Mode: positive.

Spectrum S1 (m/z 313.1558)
95.0849 | 7 C7H11+
103.0031 | 7
113.9492 | 7
114.0928 | 5
120.0798 | 100 C8H10N+ (loss of C10H11NO3)
121.0860 | 9
166.0892 | 11
168.0997 | 5
173.1150 | 5
181.0851 | 13 C10H13O3+ (loss of C8H8N2)
181.1514 | 5
182.0887 | 7
185.0719 | 7
201.0079 | 4
211.1265 | 5
213.0915 | 8 C14H13O2+ (loss of C4H8N2O)
214.0165 | 5
222.9704 | 5
237.1110 | 6
251.1234 | 5
253.1338 | 5 C16H17N2O+ (loss of C2H4O2)
264.9645 | 5
274.0303 | 8
275.2036 | 5
291.0642 | 6
293.0967 | 7
295.0623 | 5
313.1568 | 28 C18H21N2O3+ (precursor)
Call: C18H21N2O3+; most likely C18H20N2O3 as [M+H]+. No structure assigned. A better scan would help confirm this. Estimated probability 0.89. It comes off at 150 s.
Ranked candidates for C18H20N2O3 [M+H]+: 0.45 Phe-Phe, NC(Cc1ccccc1)C(=O)NC(Cc1ccccc1)C(=O)O; 0.03 Cc1ccc(NC(=O)NC(Cc2ccccc2)C(=O)O)cc1C; 0.52 other

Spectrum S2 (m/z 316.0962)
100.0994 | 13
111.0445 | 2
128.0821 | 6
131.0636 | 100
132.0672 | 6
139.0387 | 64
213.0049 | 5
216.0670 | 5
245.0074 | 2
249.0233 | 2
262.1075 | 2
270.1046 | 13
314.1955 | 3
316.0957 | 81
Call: Small ions: 139.0387 C7H7O3+. Ranked ion formulas (unconfirmed): C12H18N3O5S+, score 0.19. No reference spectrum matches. It comes off at 162 s.

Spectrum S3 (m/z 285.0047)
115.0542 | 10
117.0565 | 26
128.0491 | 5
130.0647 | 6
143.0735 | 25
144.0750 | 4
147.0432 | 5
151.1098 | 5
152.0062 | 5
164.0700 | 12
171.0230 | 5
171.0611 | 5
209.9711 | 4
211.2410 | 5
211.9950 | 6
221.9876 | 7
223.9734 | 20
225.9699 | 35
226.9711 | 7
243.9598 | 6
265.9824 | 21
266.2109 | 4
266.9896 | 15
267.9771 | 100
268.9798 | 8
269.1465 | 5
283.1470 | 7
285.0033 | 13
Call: Best ion formula, uncertain: C11H12BrN2O2+. The selected precursor is its M+2 isotope peak. It comes off at 140 s.

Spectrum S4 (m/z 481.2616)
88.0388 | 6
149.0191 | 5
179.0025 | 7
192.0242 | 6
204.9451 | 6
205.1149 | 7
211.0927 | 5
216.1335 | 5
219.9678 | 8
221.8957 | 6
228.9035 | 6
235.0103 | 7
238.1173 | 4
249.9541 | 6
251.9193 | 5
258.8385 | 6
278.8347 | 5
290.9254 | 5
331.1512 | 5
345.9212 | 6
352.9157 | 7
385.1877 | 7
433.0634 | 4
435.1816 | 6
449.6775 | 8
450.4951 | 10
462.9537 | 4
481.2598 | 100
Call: Best ion formula, uncertain: C20H42NaO11+. This ion alone may not settle the call. It comes off at 144 s.

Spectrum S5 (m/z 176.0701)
75.0261 | 2
103.0591 | 2
120.9825 | 2
130.0649 | 100 C9H8N+ indolylmethyl (quinolinium)
131.0698 | 16
133.9262 | 3
141.0347 | 2
156.9628 | 4
167.0248 | 2
176.0707 | 72 C10H10NO2+ (precursor)
Call: [M+H]+ of C10H9NO2, probably Indole-3-acetic acid, O=C(O)Cc1c[nH]c2ccccc12. A better scan would help confirm this. Estimated probability 0.75. It comes off at 170 s.
Ranked candidates for C10H9NO2 [M+H]+: 0.75 Indole-3-acetic acid, O=C(O)Cc1c[nH]c2ccccc12; 0.25 other

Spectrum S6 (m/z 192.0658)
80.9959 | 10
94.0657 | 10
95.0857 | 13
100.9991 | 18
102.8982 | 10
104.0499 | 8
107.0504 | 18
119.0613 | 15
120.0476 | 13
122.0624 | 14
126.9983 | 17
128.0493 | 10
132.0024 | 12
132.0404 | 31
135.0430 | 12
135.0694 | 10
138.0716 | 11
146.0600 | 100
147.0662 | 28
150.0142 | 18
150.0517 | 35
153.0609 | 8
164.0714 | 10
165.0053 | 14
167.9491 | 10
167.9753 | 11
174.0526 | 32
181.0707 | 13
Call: Ion formula C10H10NO3+; adduct and structure open. Some main peaks are unassigned, so the spectrum may be mixed. It comes off at 176 s.

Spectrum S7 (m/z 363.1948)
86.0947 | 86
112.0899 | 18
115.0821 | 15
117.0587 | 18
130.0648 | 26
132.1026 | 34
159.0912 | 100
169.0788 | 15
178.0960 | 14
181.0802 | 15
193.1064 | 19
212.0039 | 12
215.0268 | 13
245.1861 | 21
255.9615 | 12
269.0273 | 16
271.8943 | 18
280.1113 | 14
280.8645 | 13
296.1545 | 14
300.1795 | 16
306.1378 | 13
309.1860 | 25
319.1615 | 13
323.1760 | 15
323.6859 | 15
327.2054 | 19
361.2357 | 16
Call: Small ions: 159.0912 C10H11N2+, 130.0648 C9H8N+. No formula scored well. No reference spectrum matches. It comes off at 158 s.

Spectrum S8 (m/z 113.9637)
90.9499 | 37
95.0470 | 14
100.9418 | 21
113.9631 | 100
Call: Probably not a sample metabolite as such: iron adduct ion, FeC2H4NO+. A better scan would help confirm this. Estimated probability 0.94. It comes off at 157 s.

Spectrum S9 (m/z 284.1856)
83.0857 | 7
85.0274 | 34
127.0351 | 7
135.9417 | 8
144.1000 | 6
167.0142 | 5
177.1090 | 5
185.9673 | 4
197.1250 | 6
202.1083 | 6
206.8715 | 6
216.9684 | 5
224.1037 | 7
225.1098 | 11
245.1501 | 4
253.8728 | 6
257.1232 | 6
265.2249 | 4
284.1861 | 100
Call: Best ion formula, uncertain: C15H26NO4+. It comes off at 154 s.

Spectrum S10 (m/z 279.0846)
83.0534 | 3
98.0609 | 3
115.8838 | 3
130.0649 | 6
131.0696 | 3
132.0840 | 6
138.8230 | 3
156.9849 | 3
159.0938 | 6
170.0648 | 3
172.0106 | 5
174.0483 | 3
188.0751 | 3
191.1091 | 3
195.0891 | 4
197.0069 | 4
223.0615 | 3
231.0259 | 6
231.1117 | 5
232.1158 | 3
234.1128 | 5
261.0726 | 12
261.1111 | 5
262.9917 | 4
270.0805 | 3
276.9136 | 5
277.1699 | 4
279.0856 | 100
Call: Losses from the precursor: H2O to 261.0726. Small ions: 131.0696 C6H11O3+, 130.0649 C9H8N+. No formula scored well. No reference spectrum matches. It comes off at 161 s.

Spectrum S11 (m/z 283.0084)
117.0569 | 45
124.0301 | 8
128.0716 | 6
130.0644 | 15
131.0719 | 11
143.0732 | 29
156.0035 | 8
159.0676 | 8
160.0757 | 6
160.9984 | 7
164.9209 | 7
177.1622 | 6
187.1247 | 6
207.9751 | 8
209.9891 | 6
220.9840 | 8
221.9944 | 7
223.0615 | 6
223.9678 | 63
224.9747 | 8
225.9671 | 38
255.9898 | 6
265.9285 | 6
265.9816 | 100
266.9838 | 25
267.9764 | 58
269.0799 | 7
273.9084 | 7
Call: C11H12BrN2O2+; most likely C11H11BrN2O2 as [M+H]+. No structure assigned. It comes off at 141 s.

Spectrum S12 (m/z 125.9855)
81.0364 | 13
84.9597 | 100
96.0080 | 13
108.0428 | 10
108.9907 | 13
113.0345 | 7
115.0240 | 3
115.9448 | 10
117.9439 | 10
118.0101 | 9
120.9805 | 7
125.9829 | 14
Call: Probably not a sample metabolite as such: calcium adduct ion, CaC3H4NO2+. A better scan would help confirm this. Estimated probability 0.80. It comes off at 145 s.

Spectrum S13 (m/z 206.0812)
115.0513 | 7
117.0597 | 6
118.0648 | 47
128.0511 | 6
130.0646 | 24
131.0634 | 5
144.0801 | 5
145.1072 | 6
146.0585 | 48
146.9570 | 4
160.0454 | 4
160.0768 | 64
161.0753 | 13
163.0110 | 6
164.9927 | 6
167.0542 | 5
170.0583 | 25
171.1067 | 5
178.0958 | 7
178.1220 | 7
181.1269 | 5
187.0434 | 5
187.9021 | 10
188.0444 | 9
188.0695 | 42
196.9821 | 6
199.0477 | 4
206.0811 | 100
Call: Ion formula C11H12NO3+; adduct and structure open. It comes off at 150 s.

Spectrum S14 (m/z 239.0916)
119.0484 | 1
121.0631 | 1
133.0670 | 2
147.0444 | 2
147.0801 | 2
151.0379 | 1
161.0584 | 2 C10H9O2+ (loss of C2H6O3)
165.0548 | 10 C9H9O3+ (loss of C3H6O2)
175.0776 | 2
179.0402 | 1
179.0695 | 44 C10H11O3+ (loss of C2H4O2)
180.0725 | 4
193.0853 | 47 C11H13O3+ (loss of CH2O2)
194.0908 | 7
221.0806 | 12 C12H13O4+ (loss of H2O)
222.0833 | 1
239.0923 | 100 C12H15O5+ (precursor)
Call: C12H15O5+; most likely C12H14O5 as [M+H]+. No structure assigned. Estimated probability 0.78. It comes off at 159 s.
Ranked candidates for C12H14O5 [M+H]+: 0.22 3-carboxy-4-methyl-5-propylene-2-furanpropanoic acid, CC=Cc1oc(CCC(=O)O)c(C(=O)O)c1C; 0.05 3,4-dimethyl-5-carboxyethyl-2-furanacrylic acid, Cc1c(C=CC(=O)O)oc(CCC(=O)O)c1C; 0.73 other

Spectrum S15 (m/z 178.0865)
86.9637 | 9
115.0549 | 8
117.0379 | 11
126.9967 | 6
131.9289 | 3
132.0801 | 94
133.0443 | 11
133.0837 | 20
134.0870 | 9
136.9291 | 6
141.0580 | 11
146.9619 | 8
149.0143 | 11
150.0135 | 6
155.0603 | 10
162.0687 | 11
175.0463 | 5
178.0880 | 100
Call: Losses from the precursor: CH2O2 to 132.0801. Small ions: 132.0801 C9H10N+. Ranked ion formulas (unconfirmed): C10H12NO2+, score 0.41. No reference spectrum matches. It comes off at 149 s.

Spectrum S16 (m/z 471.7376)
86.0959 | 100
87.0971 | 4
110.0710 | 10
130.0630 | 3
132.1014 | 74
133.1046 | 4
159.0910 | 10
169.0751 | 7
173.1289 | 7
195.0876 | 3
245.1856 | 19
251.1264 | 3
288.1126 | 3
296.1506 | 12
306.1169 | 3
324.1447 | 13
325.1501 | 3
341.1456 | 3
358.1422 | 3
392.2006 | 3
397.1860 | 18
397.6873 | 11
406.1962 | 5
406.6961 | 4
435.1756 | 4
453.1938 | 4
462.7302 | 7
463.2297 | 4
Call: Small ions: 159.0910 C10H11N2+, 132.1014 C6H14NO2+, 110.0710 C5H8N3+, 86.0959 C5H12N+. No formula scored well. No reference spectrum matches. It comes off at 167 s.

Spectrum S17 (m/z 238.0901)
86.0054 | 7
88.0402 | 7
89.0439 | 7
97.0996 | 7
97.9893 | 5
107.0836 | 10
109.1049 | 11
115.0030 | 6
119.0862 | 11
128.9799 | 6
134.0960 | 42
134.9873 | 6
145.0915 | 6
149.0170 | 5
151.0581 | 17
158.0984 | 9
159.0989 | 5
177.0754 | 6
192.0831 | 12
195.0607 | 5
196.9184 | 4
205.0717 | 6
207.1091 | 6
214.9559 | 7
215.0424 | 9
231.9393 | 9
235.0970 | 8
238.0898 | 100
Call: Ion formula C12H16NO2S+; adduct and structure open. A better scan would help confirm this. It comes off at 178 s.

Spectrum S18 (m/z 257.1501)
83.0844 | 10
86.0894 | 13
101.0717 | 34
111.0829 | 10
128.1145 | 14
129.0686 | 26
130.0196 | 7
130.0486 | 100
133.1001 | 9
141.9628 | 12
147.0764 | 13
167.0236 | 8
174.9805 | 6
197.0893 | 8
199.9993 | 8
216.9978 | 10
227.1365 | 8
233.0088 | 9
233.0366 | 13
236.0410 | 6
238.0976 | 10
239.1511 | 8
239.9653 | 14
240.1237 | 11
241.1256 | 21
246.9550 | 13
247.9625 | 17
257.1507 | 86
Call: Losses from the precursor: NH3 to 240.1237. Small ions: 147.0764 C5H11N2O3+. No formula scored well. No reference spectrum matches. It comes off at 144 s.

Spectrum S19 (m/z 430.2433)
81.0682 | 8
113.0605 | 4
115.0359 | 6
123.1159 | 16 C9H15+
124.1198 | 4
158.0844 | 4
159.0651 | 20 C7H11O4+
169.0164 | 4
176.0948 | 4
195.0188 | 4
201.0986 | 4
216.1233 | 70 C10H18NO4+
217.1236 | 11
229.0429 | 5
261.0616 | 4
267.0023 | 4
288.1989 | 4
299.0864 | 5
313.2050 | 5
332.0257 | 4
341.2100 | 5
342.1725 | 4
345.0891 | 4
347.1446 | 4
369.1792 | 4
384.9077 | 5
428.1949 | 4
430.2449 | 100 C21H36NO8+ (precursor)
Call: Best ion formula, uncertain: C21H36NO8+. Estimated probability 0.82. It comes off at 162 s.

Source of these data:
Organism or sample type: Homo sapiens
Instrument: maXis 4G
Preparation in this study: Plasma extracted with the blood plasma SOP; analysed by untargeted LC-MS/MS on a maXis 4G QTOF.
Clinical group: liver cirrhosis
Material: blood plasma
Project: Nobel twin study blood plasma
